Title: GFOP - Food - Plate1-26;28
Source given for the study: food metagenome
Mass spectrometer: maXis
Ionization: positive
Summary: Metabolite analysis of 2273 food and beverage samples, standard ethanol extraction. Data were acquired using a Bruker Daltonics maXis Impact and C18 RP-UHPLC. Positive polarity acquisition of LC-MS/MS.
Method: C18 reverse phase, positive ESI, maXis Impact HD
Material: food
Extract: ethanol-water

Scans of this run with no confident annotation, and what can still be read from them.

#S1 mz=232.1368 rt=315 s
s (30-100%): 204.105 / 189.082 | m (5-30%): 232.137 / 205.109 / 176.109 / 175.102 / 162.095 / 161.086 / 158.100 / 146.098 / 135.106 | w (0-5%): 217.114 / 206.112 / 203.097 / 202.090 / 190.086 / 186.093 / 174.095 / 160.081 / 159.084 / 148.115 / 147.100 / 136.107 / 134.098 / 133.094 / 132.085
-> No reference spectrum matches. Tentative formulas, best first: C11H22NO2S+ (score 0.49, explains 70%). Precursor loses C2H4 to 204.105.

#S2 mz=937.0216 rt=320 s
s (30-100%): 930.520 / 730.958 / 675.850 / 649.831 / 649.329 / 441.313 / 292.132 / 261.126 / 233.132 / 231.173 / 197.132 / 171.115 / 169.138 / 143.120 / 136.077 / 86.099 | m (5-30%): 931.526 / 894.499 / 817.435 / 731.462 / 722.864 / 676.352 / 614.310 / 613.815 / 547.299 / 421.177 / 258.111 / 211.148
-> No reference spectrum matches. No formula scored well. Fragments with one fitting formula: 143.120 C7H15N2O+.

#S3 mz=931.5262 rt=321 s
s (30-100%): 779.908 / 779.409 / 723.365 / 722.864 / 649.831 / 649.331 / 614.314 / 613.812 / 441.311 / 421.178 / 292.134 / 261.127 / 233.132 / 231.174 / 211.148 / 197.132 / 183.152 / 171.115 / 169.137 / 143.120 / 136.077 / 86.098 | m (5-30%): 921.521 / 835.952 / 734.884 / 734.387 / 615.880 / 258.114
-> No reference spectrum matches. No formula scored well. Fragments with one fitting formula: 136.077 C8H10NO+. Possible markers: 136.077 (tyrosine immonium).

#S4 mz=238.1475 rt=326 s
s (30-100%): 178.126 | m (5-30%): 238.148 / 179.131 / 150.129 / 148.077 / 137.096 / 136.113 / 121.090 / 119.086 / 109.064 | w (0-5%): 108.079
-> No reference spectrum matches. Tentative formulas, best first: C10H24NO3S+ (score 0.15, explains 75%). Precursor loses C2H4O2 to 178.126.

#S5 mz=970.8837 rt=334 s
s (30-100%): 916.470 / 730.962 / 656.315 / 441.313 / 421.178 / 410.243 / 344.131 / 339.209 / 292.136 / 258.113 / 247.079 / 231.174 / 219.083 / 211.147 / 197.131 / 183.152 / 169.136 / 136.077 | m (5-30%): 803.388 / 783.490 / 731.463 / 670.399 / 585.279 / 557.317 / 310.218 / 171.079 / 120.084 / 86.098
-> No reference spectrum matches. No formula scored well. Fragments with one fitting formula: 136.077 C8H10NO+, 86.098 C5H12N+. Possible markers: 136.077 (tyrosine immonium), 86.098 (leucine or isoleucine immonium).

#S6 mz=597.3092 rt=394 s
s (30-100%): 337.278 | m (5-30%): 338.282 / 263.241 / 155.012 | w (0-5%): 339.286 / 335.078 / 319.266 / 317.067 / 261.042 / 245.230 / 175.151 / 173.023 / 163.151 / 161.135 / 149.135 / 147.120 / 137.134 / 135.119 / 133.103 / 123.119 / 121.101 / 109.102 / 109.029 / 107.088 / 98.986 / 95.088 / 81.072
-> Tentatively the lipid LPI 18:2 (C27H49O12P, [M+H]+).
Peak assignments: 337.278: C21H37O3+

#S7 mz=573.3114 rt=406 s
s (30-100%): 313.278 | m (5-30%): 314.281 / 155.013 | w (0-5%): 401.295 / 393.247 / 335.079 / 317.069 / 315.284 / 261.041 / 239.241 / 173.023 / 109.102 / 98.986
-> Likely the lipid LPI 16:0 (C25H49O12P, [M+H]+).
Peak assignments: 313.278: C19H37O3+

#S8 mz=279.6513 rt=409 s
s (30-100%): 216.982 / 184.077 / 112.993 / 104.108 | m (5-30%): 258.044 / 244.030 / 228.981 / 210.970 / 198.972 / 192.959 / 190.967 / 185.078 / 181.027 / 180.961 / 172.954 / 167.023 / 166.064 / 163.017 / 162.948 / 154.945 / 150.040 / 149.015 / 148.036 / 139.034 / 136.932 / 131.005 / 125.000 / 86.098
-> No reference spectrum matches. No formula scored well.

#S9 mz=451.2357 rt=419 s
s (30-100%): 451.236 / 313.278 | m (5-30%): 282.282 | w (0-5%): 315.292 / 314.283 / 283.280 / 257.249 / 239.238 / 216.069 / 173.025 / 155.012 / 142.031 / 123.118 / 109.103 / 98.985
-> The ion is C22H36NaO8+. This ion alone may not settle the call.

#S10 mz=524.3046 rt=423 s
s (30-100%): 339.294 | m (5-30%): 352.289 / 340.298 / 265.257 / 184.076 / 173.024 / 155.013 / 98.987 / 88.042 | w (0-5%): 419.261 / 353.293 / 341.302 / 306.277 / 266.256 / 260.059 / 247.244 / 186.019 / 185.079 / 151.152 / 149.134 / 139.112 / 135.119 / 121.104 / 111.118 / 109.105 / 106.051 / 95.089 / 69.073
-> The ion is C24H47NO9P+.

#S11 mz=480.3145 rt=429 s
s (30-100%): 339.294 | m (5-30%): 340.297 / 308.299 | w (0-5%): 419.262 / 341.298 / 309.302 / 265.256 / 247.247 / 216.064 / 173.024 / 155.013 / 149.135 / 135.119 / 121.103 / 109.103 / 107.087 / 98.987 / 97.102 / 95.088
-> Tentatively the lipid LPE 18:1 (C23H46NO7P, [M+H]+).
Peak assignments: 308.299: C20H38NO+; 339.294: C21H39O3+

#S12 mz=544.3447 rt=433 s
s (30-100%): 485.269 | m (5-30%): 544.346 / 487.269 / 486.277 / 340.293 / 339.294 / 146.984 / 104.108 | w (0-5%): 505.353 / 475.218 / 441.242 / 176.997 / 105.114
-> Tentatively the lipid LPC 18:1 (C26H52NO7P, [M+Na]+).
Peak assignments: 104.108: C5H14NO+; 485.269: C23H43NaO7P+ loss of C3H9N; 544.346: precursor

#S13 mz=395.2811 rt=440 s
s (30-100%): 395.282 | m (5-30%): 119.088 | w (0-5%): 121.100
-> Ion formula probably C23H39O5+. This ion alone may not settle the call.

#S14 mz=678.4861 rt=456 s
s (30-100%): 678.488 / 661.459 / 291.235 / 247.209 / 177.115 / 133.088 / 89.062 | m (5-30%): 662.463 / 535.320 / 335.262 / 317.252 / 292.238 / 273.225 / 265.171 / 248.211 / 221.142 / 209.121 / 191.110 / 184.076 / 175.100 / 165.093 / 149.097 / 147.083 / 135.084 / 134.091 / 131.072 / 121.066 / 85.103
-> Ion formula probably C35H68NO11+. This scan alone may not settle the call.
Peak assignments: 121.066: C8H9O+; 131.072: C6H11O3+; 133.088: C6H13O3+; 149.097: C10H13O+; 165.093: C10H13O2+; 184.076: C12H10NO+; 247.209: C17H27O+; 273.225: C19H29O+; 291.235: C19H31O2+; 317.252: C21H33O2+; 661.459: C35H65O11+ loss of NH3; 678.488: precursor

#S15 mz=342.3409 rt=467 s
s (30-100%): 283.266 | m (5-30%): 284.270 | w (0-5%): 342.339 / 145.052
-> Tentatively hexadecanoylcholine, CCCCCCCCCCCCCCCC(=O)OCC[N+](C)(C)C or a related isomer (C21H44NO2, [M]+). This scan alone may not settle the call.
Structure candidates for C21H44NO2 [M]+, most likely first: 0.59 hexadecanoylcholine, CCCCCCCCCCCCCCCC(=O)OCC[N+](C)(C)C; 0.41 other
Peak assignments: 283.266: C18H35O2+ loss of C3H9N; 342.339: precursor

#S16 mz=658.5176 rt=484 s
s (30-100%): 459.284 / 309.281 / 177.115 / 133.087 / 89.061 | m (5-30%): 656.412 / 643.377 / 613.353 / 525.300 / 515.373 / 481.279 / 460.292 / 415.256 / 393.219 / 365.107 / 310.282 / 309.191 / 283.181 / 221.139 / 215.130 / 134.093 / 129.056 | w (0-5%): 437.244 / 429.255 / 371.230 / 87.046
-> Ion formula probably C33H72NO11+.
Peak assignments: 87.046: C4H7O2+; 89.061: C4H9O2+; 129.056: C6H9O3+; 133.087: C6H13O3+; 215.130: C11H19O4+; 221.139: C10H21O5+; 309.191: C14H29O7+; 309.281: C20H37O2+; 371.230: C16H35O9+; 415.256: C18H39O10+; 459.284: C20H43O11+

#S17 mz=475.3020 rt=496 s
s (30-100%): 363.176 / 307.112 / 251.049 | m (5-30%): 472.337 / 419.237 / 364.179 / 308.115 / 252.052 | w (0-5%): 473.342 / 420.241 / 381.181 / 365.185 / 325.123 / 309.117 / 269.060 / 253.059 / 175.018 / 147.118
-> C28H44O4P+; most likely C28H43O4P as [M+H]+. No structure assigned. Class: Organic phosphoric acids and derivatives.
Structure candidates for C28H43O4P [M+H]+, most likely first: 0.30 bis(2,4-ditert-butylphenyl) hydrogen phosphate, CC(C)(C)c1ccc(OP(=O)(O)Oc2ccc(C(C)(C)C)cc2C(C)(C)C)c(C(C)(C)C)c1; 0.07 bis(2,6-ditert-butylphenyl) hydrogen phosphate, CC(C)(C)c1cccc(C(C)(C)C)c1OP(=O)(O)Oc1c(C(C)(C)C)cccc1C(C)(C)C; 0.04 CC(C)(C)CC(C)(C)c1ccc(OP(=O)(O)Oc2ccc(C(C)(C)CC(C)(C)C)cc2)cc1; 0.03 bis(3,5-ditert-butylphenyl) hydrogen phosphate, CC(C)(C)c1cc(OP(=O)(O)Oc2cc(C(C)(C)C)cc(C(C)(C)C)c2)cc(C(C)(C)C)c1; 0.56 other
Peak assignments: 307.112: C16H20O4P+; 363.176: C20H28O4P+; 419.237: C24H36O4P+ loss of C4H8

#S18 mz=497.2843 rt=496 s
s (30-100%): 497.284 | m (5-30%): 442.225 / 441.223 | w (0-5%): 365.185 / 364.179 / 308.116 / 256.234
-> Ion formula probably C28H43NaO4P+. This ion alone may not settle the call.

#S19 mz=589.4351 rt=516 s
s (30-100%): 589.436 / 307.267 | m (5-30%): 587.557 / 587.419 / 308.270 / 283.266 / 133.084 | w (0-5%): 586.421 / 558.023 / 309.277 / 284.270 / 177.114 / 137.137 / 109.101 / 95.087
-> Ion formula probably C32H61O9+. This ion alone may not settle the call.
Peak assignments: 109.101: C8H13+; 283.266: C18H35O2+; 307.267: C20H35O2+; 589.436: precursor
